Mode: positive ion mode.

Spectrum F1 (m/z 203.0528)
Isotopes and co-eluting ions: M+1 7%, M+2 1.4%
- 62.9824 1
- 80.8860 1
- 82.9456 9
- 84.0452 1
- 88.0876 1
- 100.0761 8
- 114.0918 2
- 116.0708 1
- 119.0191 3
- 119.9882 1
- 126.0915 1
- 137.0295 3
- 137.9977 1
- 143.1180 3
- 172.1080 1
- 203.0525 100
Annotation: Reads as inorganic or metal-containing ion. A better scan would help confirm this. (p = 0.78). Observed at 0.2 min.

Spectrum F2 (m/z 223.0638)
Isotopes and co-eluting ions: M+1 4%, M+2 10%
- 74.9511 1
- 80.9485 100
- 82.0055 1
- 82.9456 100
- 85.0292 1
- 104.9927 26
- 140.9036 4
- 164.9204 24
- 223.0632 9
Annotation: Reads as inorganic or metal-containing ion. (p = 0.80). Observed at 0.2 min.

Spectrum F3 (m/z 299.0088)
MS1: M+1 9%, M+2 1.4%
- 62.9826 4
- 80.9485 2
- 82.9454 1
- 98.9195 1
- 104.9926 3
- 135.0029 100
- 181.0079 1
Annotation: No annotation. Observed at 0.2 min.

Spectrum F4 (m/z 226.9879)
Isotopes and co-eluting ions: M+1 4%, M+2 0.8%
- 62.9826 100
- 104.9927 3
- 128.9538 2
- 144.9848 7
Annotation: Reads as salt cluster ion (C4H7O5Na4+). (p = 0.97). Observed at 0.2 min.

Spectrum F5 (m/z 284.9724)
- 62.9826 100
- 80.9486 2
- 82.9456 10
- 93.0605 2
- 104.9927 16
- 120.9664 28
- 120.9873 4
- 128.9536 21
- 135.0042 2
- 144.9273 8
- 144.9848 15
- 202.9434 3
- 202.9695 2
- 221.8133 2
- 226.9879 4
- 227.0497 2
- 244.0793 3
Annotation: Reads as inorganic or metal-containing ion. (p = 0.80) The spectrum may be mixed. Observed at 0.2 min.

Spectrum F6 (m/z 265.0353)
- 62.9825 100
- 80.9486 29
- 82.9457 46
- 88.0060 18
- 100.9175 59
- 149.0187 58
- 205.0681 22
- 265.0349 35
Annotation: Reads as inorganic or metal-containing ion. (p = 0.80) The spectrum may be mixed. Observed at 0.3 min.

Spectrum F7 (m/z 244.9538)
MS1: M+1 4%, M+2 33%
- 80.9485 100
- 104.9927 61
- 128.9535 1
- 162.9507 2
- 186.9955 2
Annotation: Reads as inorganic or metal-containing ion. (p = 0.80). Observed at 0.4 min.

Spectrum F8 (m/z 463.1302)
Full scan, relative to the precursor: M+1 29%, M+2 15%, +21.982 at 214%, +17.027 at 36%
- 63.9148 13
- 91.0579 58 <C4H11S+>
- 104.9928 26 <C2H2FN2S+>
- 128.9535 46
- 135.0031 100 <C3H4FN2OS+>
- 145.9311 16
- 223.0637 45
- 225.0424 35
- 299.0605 72
- 359.0263 22
Annotation: Tentative composition C23H22F3N2O3S+. A better scan would help confirm this. (p = 0.88). Observed at 0.4 min.

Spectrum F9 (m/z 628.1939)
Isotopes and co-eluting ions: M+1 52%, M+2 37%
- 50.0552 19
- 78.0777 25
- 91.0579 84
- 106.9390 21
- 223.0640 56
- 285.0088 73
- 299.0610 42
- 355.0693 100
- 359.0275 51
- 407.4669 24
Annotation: Reads as siloxane background ion. (p = 0.95). Observed at 0.4 min.

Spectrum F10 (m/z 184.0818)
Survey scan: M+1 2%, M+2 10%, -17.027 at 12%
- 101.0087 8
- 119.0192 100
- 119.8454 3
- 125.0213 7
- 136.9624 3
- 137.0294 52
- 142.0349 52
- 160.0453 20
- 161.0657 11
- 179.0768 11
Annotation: Reads as magnesium adduct ion (MgC7H14NO3+). (p = 0.67). Observed at 0.4 min.

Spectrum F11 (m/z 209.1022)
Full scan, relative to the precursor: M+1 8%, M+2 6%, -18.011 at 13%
- 128.9537 9
- 135.0806 14
- 149.0232 6
- 149.0452 7 <C5H9O5+ (loss of C3H8O)>
- 167.0554 100 <C5H11O6+ (loss of C3H6)>
- 169.0339 4
- 209.1014 6 <C8H17O6+ (precursor)>
Annotation: Tentative composition C8H17O6+. (p = 0.56). Observed at 0.4 min.
Possible structures for C8H16O6 [M+H]+ (probability): propan-2-yl (2S,3R,4R)-2,3,4,5-tetrahydroxypentanoate, CC(C)OC(=O)C(O)C(O)C(O)CO 0.19 | not listed 0.81

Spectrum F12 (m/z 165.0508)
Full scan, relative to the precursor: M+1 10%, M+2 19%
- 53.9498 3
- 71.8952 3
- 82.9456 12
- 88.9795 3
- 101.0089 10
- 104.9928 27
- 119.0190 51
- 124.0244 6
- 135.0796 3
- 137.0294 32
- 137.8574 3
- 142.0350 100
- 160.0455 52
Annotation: Reads as magnesium adduct ion (MgC6H9N2O2+). (p = 0.51). Observed at 0.4 min.

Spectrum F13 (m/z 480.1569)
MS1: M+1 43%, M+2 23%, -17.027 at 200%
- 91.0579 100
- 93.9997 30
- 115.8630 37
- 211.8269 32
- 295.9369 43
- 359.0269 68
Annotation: Reads as metal adduct ion. (p = 0.91). Observed at 0.4 min.

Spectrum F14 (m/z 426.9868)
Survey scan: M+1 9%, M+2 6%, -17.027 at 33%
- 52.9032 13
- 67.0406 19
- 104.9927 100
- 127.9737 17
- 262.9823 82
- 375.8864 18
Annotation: Reads as inorganic or metal-containing ion. A better scan would help confirm this. (p = 0.78). Observed at 0.5 min.

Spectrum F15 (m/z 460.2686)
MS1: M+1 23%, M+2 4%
- 59.0089 4
- 119.0858 100 <C9H11+>
- 129.0543 6 <C6H9O3+>
- 135.0806 30 <C9H11O+>
- 147.8577 5
- 297.3640 5
- 307.2501 5
- 347.3855 5
Annotation: Tentative composition C26H38NO6+. A better scan would help confirm this. (p = 0.80). Observed at 0.5 min.

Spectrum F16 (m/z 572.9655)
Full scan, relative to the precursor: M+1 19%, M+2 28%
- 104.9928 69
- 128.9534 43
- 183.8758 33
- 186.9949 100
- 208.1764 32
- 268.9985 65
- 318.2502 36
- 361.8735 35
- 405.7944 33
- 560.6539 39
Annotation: Reads as salt cluster ion (C12H18O12ClNa8+). A better scan would help confirm this. (p = 0.80). Observed at 0.5 min.

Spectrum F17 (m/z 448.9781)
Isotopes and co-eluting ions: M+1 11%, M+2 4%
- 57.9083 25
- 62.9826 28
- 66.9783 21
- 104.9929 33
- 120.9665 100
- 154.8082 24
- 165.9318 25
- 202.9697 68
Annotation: Reads as inorganic or metal-containing ion. (p = 0.80). Observed at 0.5 min.

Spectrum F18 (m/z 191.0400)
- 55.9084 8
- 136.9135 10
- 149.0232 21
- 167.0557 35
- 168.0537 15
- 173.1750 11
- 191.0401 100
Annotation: Reads as siloxane background ion. A better scan would help confirm this. (p = 0.93) The spectrum may be mixed. Observed at 0.5 min.

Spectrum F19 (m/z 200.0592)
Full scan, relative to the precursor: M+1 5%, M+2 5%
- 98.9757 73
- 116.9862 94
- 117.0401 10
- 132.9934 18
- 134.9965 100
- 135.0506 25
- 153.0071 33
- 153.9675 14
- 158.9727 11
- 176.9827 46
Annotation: Reads as calcium adduct ion (CaC8H13N2Na+). (p = 0.68). Observed at 0.5 min.

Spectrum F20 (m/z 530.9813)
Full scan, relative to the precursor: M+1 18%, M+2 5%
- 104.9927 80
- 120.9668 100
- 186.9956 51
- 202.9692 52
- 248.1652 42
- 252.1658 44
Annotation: Reads as salt cluster ion (C12H18O12Na6K+). (p = 0.77). Observed at 0.5 min.

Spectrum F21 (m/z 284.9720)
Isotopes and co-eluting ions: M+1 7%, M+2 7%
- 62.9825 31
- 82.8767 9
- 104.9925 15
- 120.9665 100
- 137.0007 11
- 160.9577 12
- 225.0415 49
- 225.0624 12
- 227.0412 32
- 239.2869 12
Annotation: Reads as salt cluster ion (C4H9O8PNa3+). (p = 0.96). Observed at 0.5 min.

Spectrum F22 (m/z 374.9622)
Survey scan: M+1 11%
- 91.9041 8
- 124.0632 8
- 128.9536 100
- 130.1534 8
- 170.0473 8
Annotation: Reads as inorganic or metal-containing ion. (p = 0.65). Observed at 0.5 min.

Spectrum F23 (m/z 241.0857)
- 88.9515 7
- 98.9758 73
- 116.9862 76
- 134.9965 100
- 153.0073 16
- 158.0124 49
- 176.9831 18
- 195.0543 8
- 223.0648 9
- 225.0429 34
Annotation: Reads as calcium adduct ion (CaC9H17N2O3+). (p = 0.76) The spectrum may be mixed. Observed at 0.5 min.

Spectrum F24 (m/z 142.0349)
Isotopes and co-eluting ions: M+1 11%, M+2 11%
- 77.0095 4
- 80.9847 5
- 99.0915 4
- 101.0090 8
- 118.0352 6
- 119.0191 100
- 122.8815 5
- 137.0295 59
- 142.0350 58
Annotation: Reads as magnesium adduct ion (MgC4H8NO3+). (p = 0.95). Observed at 0.5 min.

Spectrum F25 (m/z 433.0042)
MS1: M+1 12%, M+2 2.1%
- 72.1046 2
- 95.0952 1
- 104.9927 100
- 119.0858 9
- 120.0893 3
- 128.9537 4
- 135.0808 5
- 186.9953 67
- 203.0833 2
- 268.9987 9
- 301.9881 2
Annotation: Reads as salt cluster ion (C10H15O10Na6+). (p = 0.87). Observed at 0.6 min.

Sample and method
Source: Homo sapiens
MS platform: Thermo Scientific Q Exactive Orbitrap
Method: lipidomics positive mode
Treatment: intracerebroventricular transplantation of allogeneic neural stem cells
Material: cerebrospinal fluid
Time: run-in end (before transplantation)
Clinical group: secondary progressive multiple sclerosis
Sample: time group: REND
Title: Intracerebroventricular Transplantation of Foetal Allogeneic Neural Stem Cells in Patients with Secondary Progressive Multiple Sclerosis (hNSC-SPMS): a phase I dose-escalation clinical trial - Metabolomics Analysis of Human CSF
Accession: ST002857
